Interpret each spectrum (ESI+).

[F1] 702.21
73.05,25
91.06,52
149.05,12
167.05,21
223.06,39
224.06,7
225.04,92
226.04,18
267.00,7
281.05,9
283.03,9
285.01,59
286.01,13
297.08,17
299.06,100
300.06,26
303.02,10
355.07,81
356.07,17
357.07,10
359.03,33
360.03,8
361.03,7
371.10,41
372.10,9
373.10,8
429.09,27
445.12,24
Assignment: Likely siloxane background ion. Confidence 0.95. Retention 5.4 min.

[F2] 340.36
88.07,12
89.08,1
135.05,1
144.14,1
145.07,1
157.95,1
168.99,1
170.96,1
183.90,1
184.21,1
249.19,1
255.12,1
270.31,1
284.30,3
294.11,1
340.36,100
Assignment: Best ion formula, uncertain: C22H46NO+. This scan alone may not settle the call. Confidence 0.68. Retention 5.5 min.

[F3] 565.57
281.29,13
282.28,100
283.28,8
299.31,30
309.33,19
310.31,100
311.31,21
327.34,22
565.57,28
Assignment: [M+H]+ of C36H72N2O2; probably N-[2-(hexadecanoylamino)ethyl]octadecanamide, CCCCCCCCCCCCCCCCCC(=O)NCCNC(=O)CCCCCCCCCCCCCCC or a near isomer. Likely class: Fatty Acyls. Confidence 0.73. Retention 5.6 min.
Possible structures for C36H72N2O2 [M+H]+ (probability): N-[2-(hexadecanoylamino)ethyl]octadecanamide, CCCCCCCCCCCCCCCCCC(=O)NCCNC(=O)CCCCCCCCCCCCCCC 0.73; not listed 0.27

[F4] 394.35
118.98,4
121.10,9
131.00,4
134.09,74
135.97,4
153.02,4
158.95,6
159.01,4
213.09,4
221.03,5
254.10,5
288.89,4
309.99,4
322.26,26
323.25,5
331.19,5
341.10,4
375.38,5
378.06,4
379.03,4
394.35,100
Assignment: Likely DODPA, CC(C)(C)CC(C)(C)c1ccc(Nc2ccc(C(C)(C)CC(C)(C)C)cc2)cc1 (C28H43N, [M+H]+). Likely class: Benzene and substituted derivatives. Confidence 0.77. Retention 5.7 min.
Possible structures for C28H43N [M+H]+ (probability): DODPA, CC(C)(C)CC(C)(C)c1ccc(Nc2ccc(C(C)(C)CC(C)(C)C)cc2)cc1 0.77; not listed 0.23

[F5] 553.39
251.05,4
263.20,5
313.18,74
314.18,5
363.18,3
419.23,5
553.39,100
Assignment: Best ion formula, uncertain: C30H58NaO5S+. Confidence 0.71. Retention 5.8 min.
Possible structures for C30H58O5S [M+Na]+ (probability): Didodecyl 3,3'-sulphinylbispropionate, CCCCCCCCCCCCOC(=O)CC[S+]([O-])CCC(=O)OCCCCCCCCCCCC 0.37; not listed 0.63

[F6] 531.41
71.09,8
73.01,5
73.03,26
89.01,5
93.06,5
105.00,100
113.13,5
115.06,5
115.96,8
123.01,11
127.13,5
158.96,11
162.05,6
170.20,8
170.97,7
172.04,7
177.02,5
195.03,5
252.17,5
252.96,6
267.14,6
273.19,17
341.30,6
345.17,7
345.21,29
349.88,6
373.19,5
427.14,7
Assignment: [M+H]+ of C30H58O5S; a weak lead is CCCCCCCCCCCCOC(=O)CCSCCC(=O)OCCCCCCC(O)CCCCC or something close to it. Likely class: Carboxylic acids and derivatives. Confidence 0.58. Retention 5.8 min.
Possible structures for C30H58O5S [M+H]+ (probability): Didodecyl 3,3'-sulphinylbispropionate, CCCCCCCCCCCCOC(=O)CC[S+]([O-])CCC(=O)OCCCCCCCCCCCC 0.30; CCCCCCCCCCCCOC(=O)CCSCCC(=O)OCCCCCCC(O)CCCCC 0.04; not listed 0.66

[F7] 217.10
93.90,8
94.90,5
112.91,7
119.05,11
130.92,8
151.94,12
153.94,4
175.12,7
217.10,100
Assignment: Likely inorganic or metal-containing ion. This scan alone may not settle the call. Confidence 0.62. Retention 6.2 min.

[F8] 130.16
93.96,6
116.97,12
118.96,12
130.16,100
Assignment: Best ion formula, uncertain: C8H20N+. This scan alone may not settle the call. Retention 6.4 min.

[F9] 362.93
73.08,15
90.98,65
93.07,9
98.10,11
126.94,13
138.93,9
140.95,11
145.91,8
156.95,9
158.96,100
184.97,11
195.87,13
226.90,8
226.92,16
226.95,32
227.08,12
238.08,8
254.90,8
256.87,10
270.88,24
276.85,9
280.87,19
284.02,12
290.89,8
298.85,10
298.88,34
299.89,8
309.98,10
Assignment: Likely inorganic or metal-containing ion. This scan alone may not settle the call. Confidence 0.72. Retention 7.3 min.

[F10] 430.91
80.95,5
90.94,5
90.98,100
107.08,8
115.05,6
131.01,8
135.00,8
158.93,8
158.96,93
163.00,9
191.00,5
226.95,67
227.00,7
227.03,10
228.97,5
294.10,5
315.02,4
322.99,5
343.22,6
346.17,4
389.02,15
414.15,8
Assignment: Likely inorganic or metal-containing ion. Confidence 0.80. Retention 7.5 min.

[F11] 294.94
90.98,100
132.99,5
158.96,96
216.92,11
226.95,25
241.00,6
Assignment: Likely inorganic or metal-containing ion. Confidence 0.80. Retention 7.7 min.

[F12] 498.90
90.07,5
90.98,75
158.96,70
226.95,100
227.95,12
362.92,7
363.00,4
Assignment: Probably not a sample metabolite as such: salt cluster ion, C7H3O10F6Na6+. Confidence 0.96. Retention 7.7 min.

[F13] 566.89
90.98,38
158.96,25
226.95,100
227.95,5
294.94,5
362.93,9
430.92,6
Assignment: Likely inorganic or metal-containing ion. Confidence 0.80. Retention 7.7 min.

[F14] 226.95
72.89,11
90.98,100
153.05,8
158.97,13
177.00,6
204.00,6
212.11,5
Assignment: Probably not a sample metabolite as such: salt cluster ion, C3HO4F3Na3+. This scan alone may not settle the call. Confidence 0.88. Retention 7.7 min.

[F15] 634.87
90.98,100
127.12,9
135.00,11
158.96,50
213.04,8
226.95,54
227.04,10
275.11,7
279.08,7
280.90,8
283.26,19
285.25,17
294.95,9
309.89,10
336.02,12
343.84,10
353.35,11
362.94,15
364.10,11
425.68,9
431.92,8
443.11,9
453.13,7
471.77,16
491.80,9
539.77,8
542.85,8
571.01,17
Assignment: Likely inorganic or metal-containing ion. This scan alone may not settle the call. Confidence 0.72. Retention 7.8 min.

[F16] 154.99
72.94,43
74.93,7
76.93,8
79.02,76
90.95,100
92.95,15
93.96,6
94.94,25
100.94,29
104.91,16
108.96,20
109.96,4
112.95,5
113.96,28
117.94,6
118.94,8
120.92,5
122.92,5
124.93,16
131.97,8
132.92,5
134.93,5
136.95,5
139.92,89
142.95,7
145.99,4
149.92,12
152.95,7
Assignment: Likely inorganic or metal-containing ion. Confidence 0.80. Retention 7.8 min.

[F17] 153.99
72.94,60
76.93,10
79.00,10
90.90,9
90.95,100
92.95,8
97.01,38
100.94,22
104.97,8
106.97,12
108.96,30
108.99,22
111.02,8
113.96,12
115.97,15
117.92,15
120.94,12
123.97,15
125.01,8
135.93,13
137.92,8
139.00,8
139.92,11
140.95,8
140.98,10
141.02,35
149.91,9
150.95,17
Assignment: Likely inorganic or metal-containing ion. This scan alone may not settle the call. Confidence 0.77. Retention 7.9 min.

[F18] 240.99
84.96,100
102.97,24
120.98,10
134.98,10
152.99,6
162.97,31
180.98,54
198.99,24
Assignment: Likely inorganic or metal-containing ion. Confidence 0.80. Retention 8.0 min.

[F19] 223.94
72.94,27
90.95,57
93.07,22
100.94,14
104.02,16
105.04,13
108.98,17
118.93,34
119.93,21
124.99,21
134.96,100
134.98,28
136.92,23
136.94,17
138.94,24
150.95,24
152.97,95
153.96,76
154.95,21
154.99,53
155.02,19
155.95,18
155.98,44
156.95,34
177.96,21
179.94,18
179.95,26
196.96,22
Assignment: Likely inorganic or metal-containing ion. This scan alone may not settle the call. Confidence 0.69. Retention 8.1 min.

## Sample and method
Instrument: Maxis II HD Bruker q-TOF
Sample metadata: run type: standard
Study: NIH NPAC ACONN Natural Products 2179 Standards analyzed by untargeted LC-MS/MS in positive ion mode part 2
